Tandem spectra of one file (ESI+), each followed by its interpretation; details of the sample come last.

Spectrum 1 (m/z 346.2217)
	[65.9122,5%]
	[78.9861,5%]
	[102.0912,100%] [C5H12NO+]
	[123.1167,21%] [C9H15+]
	[146.1176,16%] [C7H16NO2+]
	[147.0550,5%]
	[236.7892,5%]
	[340.3113,6%]
	[346.2216,59%] [C17H32NO6+ precursor]
Ion formula probably C17H32NO6+. RT = 1.2 min

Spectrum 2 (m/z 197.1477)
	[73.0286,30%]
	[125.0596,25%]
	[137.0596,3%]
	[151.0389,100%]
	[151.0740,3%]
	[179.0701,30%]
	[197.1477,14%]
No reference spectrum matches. No formula scored well. RT = 2.1 min

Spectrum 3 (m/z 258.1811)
	[60.0560,100%]
	[85.0509,6%]
	[93.0698,7%] [C7H9+ loss of C5H15N3O3]
	[95.0855,6%] [C7H11+ loss of C5H13N3O3]
	[102.0773,7%]
	[121.1010,7%] [C9H13+ loss of C3H11N3O3]
	[135.1167,4%] [C10H15+ loss of C2H9N3O3]
	[139.1116,4%]
	[145.1011,4%]
	[163.1116,9%] [C11H15O+ loss of CH9N3O2]
	[172.1329,4%]
	[173.1369,10%]
	[181.1221,11%] [C11H17O2+ loss of CH7N3O]
	[258.1803,71%] [C12H24N3O3+ precursor]
Ion formula probably C12H24N3O3+. Another ion of the same compound would help confirm this. RT = 2.2 min

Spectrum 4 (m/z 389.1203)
	[60.0561,8%]
	[95.0489,5%] [C6H7O+]
	[137.0595,6%] [C8H9O2+]
	[161.0599,6%] [C10H9O2+]
	[165.0538,5%] [C9H9O3+]
	[167.0706,33%] [C9H11O3+]
	[181.0490,7%] [C9H9O4+]
	[182.9625,5%]
	[192.0391,100%] [C8H9NaO4+•]
	[197.0802,15%] [C10H13O4+ loss of C8H9NaO4]
	[207.1010,5%] [C12H15O3+ loss of C6H7NaO5]
	[217.0856,7%] [C13H13O3+ loss of C5H9NaO5]
	[235.0959,16%] [C13H15O4+ loss of C5H7NaO4]
	[389.1191,52%] [C18H22NaO8+ precursor]
Ion formula probably C18H22NaO8+. RT = 2.9 min.
Structure candidates for C18H22O8 [M+Na]+, most likely first: 13% COc1cc(C(O)C(CO)Oc2c(OC)cc(O)cc2OC)ccc1O; 4% COc1ccc(C(O)C(O)c2cc(OC)c(OC)c(OC)c2)c(O)c1O; 83% something else

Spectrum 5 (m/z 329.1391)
	[89.0598,27%]
	[131.0489,27%] [C9H7O+ loss of C10H14O4]
	[133.0646,45%] [C9H9O+ loss of C10H12O4]
	[134.0681,40%]
	[137.0596,100%] [C8H9O2+ loss of C11H12O3]
	[138.0630,75%]
	[139.0648,40%]
	[161.0596,70%] [C10H9O2+ loss of C9H12O3]
	[163.0753,75%] [C10H11O2+ loss of C9H10O3]
	[164.0786,69%]
	[165.0809,52%]
	[251.0705,23%] [C16H11O3+ loss of C3H10O2]
	[283.0964,29%] [C17H15O4+ loss of C2H6O]
	[297.1116,35%] [C18H17O4+ loss of CH4O]
Ion formula probably C19H21O5+. RT = 3.1 min

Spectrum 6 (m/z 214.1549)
	[71.0494,6%] [C4H7O+ loss of C6H13N3O]
	[95.0855,8%] [C7H11+ loss of C3H9N3O2]
	[112.1120,9%] [C7H14N+ loss of C3H6N2O2]
	[144.1382,100%] [C8H18NO+ loss of C2H2N2O]
	[154.1225,12%] [C9H16NO+ loss of CH4N2O]
	[172.1330,17%] [C9H18NO2+ loss of CH2N2]
	[182.1286,14%] [C9H16N3O+ loss of CH4O]
	[186.1599,12%] [C9H20N3O+ loss of CO]
	[214.1551,21%] [C10H20N3O2+ precursor]
Ion C10H20N3O2+, likely [M+H]+ of C10H19N3O2; structure open. RT = 3.4 min

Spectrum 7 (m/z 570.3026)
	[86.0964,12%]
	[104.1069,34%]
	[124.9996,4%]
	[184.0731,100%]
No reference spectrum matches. Formula candidates: C30H45NNaO8+ 0.31. Low-mass fragments fit 104.1069 C5H14NO+, 86.0964 C5H12N+. RT = 3.7 min

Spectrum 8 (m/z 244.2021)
	[60.0561,100%]
	[81.0699,4%] [C6H9+ loss of C6H17N3O2]
	[95.0855,11%] [C7H11+ loss of C5H15N3O2]
	[113.0960,5%] [C7H13O+ loss of C5H13N3O]
	[121.1013,3%]
	[141.1273,11%] [C9H17O+ loss of C3H9N3O]
	[244.2023,4%] [C12H26N3O2+ precursor]
Ion formula probably C12H26N3O2+. Another ion of the same compound would help confirm this. RT = 4.0 min

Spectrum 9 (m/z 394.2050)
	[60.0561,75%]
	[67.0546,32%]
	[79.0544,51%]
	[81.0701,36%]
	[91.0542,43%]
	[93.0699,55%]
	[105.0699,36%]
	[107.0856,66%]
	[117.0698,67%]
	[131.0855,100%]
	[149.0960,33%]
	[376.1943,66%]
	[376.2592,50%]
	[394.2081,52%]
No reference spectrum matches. No formula scored well. Losses from the precursor: H2O to 376.1943. Low-mass fragments fit 149.0960 C10H13O+, 131.0855 C10H11+, 117.0698 C9H9+, 107.0856 C8H11+, 105.0699 C8H9+, 93.0699 C7H9+, 91.0542 C7H7+, 81.0701 C6H9+, 79.0544 C6H7+, 67.0546 C5H7+. RT = 4.6 min

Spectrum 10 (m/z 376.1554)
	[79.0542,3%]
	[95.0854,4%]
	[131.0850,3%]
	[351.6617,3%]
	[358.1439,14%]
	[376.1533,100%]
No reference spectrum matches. Formula candidates: C23H22NO4+ 0.53; C18H27NNaO4S+ 0.12. If right, neutral C23H21NO4, [M+H]+. Under C23H22NO4+: assigned ions: 358.1439 C23H20NO3+, 131.0850 C10H11+, 95.0854 C7H11+, 79.0542 C6H7+. Losses from the precursor: H2O to 358.1439. RT = 5.1 min

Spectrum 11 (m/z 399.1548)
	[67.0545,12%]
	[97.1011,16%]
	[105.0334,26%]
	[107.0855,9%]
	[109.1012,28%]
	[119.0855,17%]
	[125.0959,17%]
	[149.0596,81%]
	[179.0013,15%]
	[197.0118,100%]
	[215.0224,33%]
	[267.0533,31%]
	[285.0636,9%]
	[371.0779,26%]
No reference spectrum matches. No formula scored well. Low-mass fragments fit 125.0959 C8H13O+, 119.0855 C9H11+, 109.1012 C8H13+, 107.0855 C8H11+, 97.1011 C7H13+, 67.0545 C5H7+. RT = 5.8 min

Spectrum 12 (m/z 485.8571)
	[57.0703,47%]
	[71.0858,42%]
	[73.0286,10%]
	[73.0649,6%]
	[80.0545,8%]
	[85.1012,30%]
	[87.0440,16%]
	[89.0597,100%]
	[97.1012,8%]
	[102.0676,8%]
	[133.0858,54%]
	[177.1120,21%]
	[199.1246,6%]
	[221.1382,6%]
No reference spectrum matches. No formula scored well. Low-mass fragments fit 133.0858 C6H13O3+, 97.1012 C7H13+, 89.0597 C4H9O2+, 87.0440 C4H7O2+, 85.1012 C6H13+, 73.0649 C4H9O+, 73.0286 C3H5O2+, 71.0858 C5H11+, 57.0703 C4H9+. RT = 6.6 min

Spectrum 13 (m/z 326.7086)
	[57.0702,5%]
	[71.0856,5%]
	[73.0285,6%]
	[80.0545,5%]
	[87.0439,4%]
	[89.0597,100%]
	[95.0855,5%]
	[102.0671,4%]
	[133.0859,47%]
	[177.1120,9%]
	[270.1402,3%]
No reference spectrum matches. No formula scored well. Low-mass fragments fit 89.0597 C4H9O2+, 73.0285 C3H5O2+, 71.0856 C5H11+, 57.0702 C4H9+. RT = 7.2 min

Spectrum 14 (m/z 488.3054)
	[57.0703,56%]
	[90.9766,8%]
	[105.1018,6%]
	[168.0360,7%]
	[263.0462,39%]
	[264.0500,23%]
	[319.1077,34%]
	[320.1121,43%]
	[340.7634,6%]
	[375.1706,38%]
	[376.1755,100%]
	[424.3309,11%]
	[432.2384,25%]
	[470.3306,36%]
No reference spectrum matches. No formula scored well. Low-mass fragments fit 105.1018 C4H13N2O+, 57.0703 C4H9+. RT = 7.6 min

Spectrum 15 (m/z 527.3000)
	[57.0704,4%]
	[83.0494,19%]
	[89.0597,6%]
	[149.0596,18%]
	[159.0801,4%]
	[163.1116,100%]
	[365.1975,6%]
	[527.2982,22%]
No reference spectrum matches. Formula candidates: C31H43O7+ 0.89. Under C31H43O7+: fragment formulas: 163.1116 C11H15O+, 159.0801 C11H11O+, 149.0596 C9H9O2+, 83.0494 C5H7O+, 57.0704 C4H9+. RT = 8.0 min

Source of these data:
Source given for the study: environmental samples
Acquired on: Q Exactive
Study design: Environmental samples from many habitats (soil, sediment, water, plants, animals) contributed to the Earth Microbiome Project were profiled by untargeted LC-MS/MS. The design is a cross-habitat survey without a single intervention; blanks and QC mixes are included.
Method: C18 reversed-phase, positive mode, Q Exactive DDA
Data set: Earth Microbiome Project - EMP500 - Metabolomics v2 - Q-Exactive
